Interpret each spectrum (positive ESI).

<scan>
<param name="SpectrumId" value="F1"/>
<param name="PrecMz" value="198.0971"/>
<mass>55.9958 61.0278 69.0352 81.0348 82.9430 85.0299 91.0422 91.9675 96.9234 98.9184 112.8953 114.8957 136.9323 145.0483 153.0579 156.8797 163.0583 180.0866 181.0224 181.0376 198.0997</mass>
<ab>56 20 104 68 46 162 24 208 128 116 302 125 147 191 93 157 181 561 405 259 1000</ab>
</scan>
Losses from the precursor: H2O to 180.0866. Low-mass fragments fit 81.0348 C5H5O+. Formula: undetermined. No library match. RT = 0.4 min

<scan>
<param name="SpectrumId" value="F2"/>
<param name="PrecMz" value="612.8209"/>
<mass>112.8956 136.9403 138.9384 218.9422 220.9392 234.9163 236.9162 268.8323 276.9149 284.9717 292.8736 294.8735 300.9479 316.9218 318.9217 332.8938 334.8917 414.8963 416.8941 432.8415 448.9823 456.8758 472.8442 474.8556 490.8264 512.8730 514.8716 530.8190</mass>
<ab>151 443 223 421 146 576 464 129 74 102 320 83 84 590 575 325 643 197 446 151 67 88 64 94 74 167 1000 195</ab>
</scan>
Likely inorganic or metal-containing ion. (p = 0.80). RT = 0.4 min

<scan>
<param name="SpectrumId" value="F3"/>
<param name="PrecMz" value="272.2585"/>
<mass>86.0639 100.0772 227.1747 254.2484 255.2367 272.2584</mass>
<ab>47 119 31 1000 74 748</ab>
<annotation>"" "C5H10NO+" "" "C16H32NO+ loss of H2O" "" "C16H34NO2+ precursor"</annotation>
</scan>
Likely formula C16H33NO2 ([M+H]+, ion C16H34NO2+). (p = 0.79). RT = 2.0 min.
Candidates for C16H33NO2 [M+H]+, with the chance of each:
  CCCCCCCCCCCCN1CCOC(O)C1 (in silico): 0.11
  other: 0.89

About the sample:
Source: Homo sapiens
Time: baseline
Material: serum
Clinical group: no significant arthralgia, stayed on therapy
Treatment: before aromatase inhibitor therapy
Method: positive mode
Dataset: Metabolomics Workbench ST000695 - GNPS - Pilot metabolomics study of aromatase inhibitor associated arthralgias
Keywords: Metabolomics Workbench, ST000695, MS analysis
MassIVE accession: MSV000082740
